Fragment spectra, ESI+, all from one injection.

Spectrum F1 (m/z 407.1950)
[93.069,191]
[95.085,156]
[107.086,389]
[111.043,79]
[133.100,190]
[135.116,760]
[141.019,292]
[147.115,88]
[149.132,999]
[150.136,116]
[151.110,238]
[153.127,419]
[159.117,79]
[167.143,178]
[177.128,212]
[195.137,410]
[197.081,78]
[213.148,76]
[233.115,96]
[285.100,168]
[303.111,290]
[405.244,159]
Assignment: Small ions: 159.117 C12H15+, 149.132 C11H17+, 147.115 C11H15+, 135.116 C10H15+, 133.100 C10H13+, 107.086 C8H11+, 95.085 C7H11+, 93.069 C7H9+. RT 216 s.

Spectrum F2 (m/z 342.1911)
[85.029,208] <C4H5O2+>
[93.071,29]
[95.012,31]
[107.085,77] <C8H11+>
[135.079,109] <C9H11O+>
[136.075,96] <C8H10NO+>
[141.017,201] <C6H5O4+>
[144.101,34]
[146.060,29]
[147.043,42] <C9H7O2+>
[148.075,30]
[149.045,35]
[153.091,89] <C9H13O2+>
[160.075,75] <C10H10NO+>
[163.077,32]
[164.070,999] <C9H10NO2+>
[165.074,123]
[237.113,62]
[283.082,28]
[283.118,71] <C14H19O6+>
[301.097,36]
[342.193,172] <C17H28NO6+ (precursor)>
Assignment: Ion formula probably C17H28NO6+. RT 163 s.

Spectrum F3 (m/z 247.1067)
[93.070,24]
[103.053,26]
[105.069,22]
[107.085,29]
[115.055,32]
[129.071,20]
[130.064,999] <C9H8N+>
[131.048,25]
[131.068,125]
[145.100,32]
[149.096,29]
[163.111,45] <C11H15O+>
[170.059,143] <C11H8NO+>
[172.074,31]
[173.095,29]
[191.108,25]
Assignment: Ion formula probably C13H15N2O3+. RT 198 s.

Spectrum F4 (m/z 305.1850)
[95.086,98] <C7H11+>
[108.082,91]
[120.080,66] <C8H10N+>
[121.099,130]
[122.095,31]
[124.075,189] <C7H10NO+>
[131.085,44] <C10H11+>
[138.090,204] <C8H12NO+>
[145.100,43] <C11H13+>
[147.117,31]
[149.096,83] <C10H13O+>
[162.091,50] <C10H12NO+>
[166.086,141] <C9H12NO2+>
[167.104,199]
[168.103,35]
[180.102,999] <C10H14NO2+>
[181.107,94]
[185.116,73] <C10H17O3+>
[191.104,44]
[209.114,33]
[227.128,48]
[245.165,135] <C15H21N2O+>
Assignment: Composition C17H25N2O3+; not identified further. This scan alone may not settle the call. RT 221 s.

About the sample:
Sample origin: Homo sapiens
Instrument: impact
Clinical group: type 1 diabetes
Method: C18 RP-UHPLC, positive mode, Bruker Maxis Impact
Material: Urine
Study: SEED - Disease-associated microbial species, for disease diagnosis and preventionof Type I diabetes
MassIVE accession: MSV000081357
